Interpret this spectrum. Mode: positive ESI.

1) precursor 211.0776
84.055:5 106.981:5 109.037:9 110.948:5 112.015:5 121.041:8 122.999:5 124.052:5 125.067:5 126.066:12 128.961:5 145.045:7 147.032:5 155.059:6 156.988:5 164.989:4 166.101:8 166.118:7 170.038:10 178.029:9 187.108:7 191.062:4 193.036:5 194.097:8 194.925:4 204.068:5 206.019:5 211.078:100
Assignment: Low-mass fragments fit 84.055 C3H6N3+. Formula: undetermined. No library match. Observed at 2.9 min.

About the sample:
Species: Homo sapiens
Instrument: maXis
This injection: treatment: storage in 95% ethanol; material: feces on swab
Project: 20200205 FecalKit LCMS Evaluation
